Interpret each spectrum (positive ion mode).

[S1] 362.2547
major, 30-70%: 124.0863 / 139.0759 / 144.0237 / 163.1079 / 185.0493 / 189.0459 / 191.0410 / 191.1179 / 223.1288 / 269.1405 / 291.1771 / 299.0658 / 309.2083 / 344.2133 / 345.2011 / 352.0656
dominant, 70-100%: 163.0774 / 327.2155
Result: Ion formula probably C18H36NO6+. This scan alone may not settle the call. Much of the strong signal is not assigned to this ion. Eluted at 211 s.

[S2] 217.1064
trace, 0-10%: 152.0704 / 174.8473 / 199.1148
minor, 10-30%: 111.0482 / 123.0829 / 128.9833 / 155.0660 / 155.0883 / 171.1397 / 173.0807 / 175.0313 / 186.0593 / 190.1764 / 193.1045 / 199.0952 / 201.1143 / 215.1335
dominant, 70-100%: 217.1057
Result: Ion formula probably C9H14N4NaO+. This scan alone may not settle the call. Much of the strong signal is not assigned to this ion. Eluted at 212 s.

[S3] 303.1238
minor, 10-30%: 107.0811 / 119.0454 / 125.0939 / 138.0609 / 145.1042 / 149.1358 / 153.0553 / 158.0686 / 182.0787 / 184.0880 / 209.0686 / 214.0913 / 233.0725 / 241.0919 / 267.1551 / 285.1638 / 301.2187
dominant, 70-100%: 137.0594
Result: Ion formula probably C17H19O5+. This scan alone may not settle the call. Much of the strong signal is not assigned to this ion. Eluted at 216 s.

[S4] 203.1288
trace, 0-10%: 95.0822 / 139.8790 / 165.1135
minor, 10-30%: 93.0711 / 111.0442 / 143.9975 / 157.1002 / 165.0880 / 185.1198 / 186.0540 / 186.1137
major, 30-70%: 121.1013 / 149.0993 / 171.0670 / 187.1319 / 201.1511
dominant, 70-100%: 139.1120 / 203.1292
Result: Mass differences fit CH2O2 + H2O to 139.1120. Small ions: 139.1120 C9H15O+. Eluted at 218 s.

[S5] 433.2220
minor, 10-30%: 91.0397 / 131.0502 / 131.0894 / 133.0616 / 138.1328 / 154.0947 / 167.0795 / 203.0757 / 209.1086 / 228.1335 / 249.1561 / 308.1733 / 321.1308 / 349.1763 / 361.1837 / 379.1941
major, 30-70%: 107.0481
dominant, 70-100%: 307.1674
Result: Ion formula probably C24H33O7+. This scan alone may not settle the call. Eluted at 220 s.

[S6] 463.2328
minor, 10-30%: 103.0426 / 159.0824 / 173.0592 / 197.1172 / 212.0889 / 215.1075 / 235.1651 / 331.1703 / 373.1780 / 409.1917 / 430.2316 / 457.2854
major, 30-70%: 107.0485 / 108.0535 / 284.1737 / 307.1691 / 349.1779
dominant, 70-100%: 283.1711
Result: C25H35O8+; most likely C25H34O8 as [M+H]+. No structure assigned. Eluted at 222 s.

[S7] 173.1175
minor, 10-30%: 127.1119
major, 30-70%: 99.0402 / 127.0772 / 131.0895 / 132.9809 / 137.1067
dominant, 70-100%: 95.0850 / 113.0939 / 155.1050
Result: C9H17O3+; most likely C9H16O3 as [M+H]+. No structure assigned. Eluted at 222 s.

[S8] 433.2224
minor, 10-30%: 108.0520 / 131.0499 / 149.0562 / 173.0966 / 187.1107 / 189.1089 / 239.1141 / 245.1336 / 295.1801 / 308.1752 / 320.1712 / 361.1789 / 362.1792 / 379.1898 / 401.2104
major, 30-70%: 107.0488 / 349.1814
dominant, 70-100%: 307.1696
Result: The ion is C24H33O7+. Eluted at 223 s.

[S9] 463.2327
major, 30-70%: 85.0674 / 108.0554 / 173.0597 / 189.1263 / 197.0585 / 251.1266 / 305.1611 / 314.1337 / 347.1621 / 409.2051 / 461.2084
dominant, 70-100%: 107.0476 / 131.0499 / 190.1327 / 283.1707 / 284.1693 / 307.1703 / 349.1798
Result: The ion is C25H35O8+. This scan alone may not settle the call. Eluted at 223 s.

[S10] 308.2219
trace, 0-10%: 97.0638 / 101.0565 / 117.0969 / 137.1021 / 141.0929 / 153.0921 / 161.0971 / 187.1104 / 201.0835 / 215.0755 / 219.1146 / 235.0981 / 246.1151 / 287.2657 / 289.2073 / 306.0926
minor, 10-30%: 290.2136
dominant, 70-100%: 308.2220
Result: Ion formula probably C18H30NO3+. This scan alone may not settle the call. Eluted at 230 s.

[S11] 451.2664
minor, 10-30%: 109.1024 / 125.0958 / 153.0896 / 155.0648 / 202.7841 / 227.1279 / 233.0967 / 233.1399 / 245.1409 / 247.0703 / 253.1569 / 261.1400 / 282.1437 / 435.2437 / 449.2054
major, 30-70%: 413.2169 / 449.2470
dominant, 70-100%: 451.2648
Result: Small ions: 125.0958 C8H13O+. Eluted at 231 s.

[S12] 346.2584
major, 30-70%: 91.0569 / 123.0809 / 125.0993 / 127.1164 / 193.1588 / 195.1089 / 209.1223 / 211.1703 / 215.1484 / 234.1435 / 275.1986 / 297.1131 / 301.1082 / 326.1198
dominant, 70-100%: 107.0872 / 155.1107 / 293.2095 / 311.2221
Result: Ion formula probably C18H36NO5+. This scan alone may not settle the call. Much of the strong signal is not assigned to this ion. Eluted at 233 s.

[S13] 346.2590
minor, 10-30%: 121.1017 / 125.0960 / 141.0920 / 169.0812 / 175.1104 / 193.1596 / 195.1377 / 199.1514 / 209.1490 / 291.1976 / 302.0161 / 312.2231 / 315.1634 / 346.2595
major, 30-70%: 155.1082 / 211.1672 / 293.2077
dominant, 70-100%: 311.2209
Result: Ion formula probably C18H36NO5+. Much of the strong signal is not assigned to this ion. Eluted at 235 s.

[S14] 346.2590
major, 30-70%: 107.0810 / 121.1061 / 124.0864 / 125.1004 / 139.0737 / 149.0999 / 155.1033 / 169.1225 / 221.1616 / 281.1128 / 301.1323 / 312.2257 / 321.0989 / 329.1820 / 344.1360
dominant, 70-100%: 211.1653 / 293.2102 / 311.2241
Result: Ion formula probably C18H36NO5+. Much of the strong signal is not assigned to this ion. Eluted at 237 s.

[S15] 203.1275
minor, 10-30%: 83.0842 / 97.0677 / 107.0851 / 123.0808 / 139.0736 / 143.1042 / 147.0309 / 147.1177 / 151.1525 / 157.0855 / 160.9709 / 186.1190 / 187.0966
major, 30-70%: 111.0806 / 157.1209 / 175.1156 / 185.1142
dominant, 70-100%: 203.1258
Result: Mass differences fit CH2O2 to 157.1209, C2H6O to 157.0855. Small ions: 111.0806 C7H11O+. Eluted at 238 s.

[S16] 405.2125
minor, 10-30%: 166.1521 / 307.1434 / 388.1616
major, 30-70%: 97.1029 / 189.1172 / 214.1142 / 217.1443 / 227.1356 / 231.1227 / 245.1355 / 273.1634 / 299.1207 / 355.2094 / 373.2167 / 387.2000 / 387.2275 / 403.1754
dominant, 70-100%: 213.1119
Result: No annotation. Eluted at 240 s.

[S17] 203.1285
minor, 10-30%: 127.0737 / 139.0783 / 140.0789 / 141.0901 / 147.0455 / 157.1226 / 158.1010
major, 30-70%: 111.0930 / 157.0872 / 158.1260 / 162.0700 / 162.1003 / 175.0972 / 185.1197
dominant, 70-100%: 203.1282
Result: The ion is C10H19O4+. This scan alone may not settle the call. Eluted at 241 s.

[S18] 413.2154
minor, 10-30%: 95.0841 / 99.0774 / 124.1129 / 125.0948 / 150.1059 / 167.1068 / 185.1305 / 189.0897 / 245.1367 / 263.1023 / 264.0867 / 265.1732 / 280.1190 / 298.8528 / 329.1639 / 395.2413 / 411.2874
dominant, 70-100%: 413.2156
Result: The ion is C19H34NaO8+. This ion alone may not settle the call. Eluted at 241 s.

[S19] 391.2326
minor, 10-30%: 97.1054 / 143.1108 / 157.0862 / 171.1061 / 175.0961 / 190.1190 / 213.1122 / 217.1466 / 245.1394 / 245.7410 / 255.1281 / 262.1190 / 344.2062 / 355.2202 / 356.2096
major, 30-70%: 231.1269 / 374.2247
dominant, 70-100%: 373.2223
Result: The ion is C19H35O8+. This scan alone may not settle the call. Much of the strong signal is not assigned to this ion. Eluted at 242 s.

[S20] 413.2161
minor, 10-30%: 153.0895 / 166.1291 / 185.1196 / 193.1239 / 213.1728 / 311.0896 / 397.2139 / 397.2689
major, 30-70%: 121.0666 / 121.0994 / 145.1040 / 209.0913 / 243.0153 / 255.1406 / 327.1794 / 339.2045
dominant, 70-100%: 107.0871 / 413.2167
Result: Ion formula probably C19H34NaO8+. This ion alone may not settle the call. Much of the strong signal is not assigned to this ion. Eluted at 244 s.

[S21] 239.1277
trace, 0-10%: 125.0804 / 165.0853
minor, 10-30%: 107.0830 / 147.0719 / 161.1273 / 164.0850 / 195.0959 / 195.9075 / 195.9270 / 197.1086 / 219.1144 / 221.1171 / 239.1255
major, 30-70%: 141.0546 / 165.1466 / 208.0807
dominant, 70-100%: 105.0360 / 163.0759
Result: Ion formula probably C13H19O4+. Much of the strong signal is not assigned to this ion. Eluted at 244 s.

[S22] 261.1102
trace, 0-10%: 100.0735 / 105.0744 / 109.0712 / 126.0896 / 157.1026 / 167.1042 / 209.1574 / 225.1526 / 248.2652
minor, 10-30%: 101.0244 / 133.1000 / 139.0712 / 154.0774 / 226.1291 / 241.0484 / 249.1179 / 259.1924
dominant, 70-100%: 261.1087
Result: Ion formula probably C13H18NaO4+. This scan alone may not settle the call. Eluted at 244 s.

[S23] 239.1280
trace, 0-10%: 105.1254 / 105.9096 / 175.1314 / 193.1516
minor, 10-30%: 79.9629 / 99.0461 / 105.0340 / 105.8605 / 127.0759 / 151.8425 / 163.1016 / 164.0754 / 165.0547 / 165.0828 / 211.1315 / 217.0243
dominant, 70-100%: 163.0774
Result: The ion is C13H19O4+. This scan alone may not settle the call. Much of the strong signal is not assigned to this ion. Eluted at 245 s.

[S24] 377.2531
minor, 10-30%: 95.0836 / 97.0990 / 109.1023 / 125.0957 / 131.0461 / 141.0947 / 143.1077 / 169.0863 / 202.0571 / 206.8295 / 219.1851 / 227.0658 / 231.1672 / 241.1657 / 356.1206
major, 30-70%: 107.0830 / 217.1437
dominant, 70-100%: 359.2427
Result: Mass differences fit H2O to 359.2427. Small ions: 169.0863 C9H13O3+. Eluted at 246 s.

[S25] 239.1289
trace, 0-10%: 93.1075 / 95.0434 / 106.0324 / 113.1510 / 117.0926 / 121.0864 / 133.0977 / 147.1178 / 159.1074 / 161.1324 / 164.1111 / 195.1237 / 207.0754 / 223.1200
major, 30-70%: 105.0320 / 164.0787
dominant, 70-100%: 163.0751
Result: C13H19O4+; most likely C13H18O4 as [M+H]+. No structure assigned. Class: Benzene and substituted derivatives. This scan alone may not settle the call. Estimated probability 0.92. Eluted at 248 s.
Annotated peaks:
  163.0751 C10H11O2+ loss of C3H8O2
  161.1324 C12H17+ loss of CH2O4
  147.1178 C11H15+ loss of C2H4O4
  121.0864 C5H13O3+
Possible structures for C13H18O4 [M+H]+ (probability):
  1-(2-hydroxypropoxy)propan-2-yl benzoate, CC(O)COCC(C)OC(=O)c1ccccc1: 0.17
  1-(1-hydroxypropan-2-yloxy)propan-2-yl benzoate, CC(CO)OCC(C)OC(=O)c1ccccc1: 0.08
  2-(2-hydroxypropoxy)propyl benzoate, CC(O)COC(C)COC(=O)c1ccccc1: 0.08
  3-(3-hydroxypropoxy)propyl benzoate, O=C(OCCCOCCCO)c1ccccc1: 0.05
  2-(1-hydroxypropan-2-yloxy)propyl benzoate, CC(CO)OC(C)COC(=O)c1ccccc1: 0.04
  other: 0.58

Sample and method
Organism: Homo sapiens
Instrument: maXis
Study design: Skin swabs from a single volunteer were collected at psoriasis lesions and at nearby healthy skin to compare skin metabolites. The design is a pilot observational comparison of lesional versus healthy skin, with blanks and empty swabs.
This injection: method: C18 reverse phase, ESI positive, maXis; extract: ethanol-water (1:1); clinical group: healthy; material: skin swab
Study: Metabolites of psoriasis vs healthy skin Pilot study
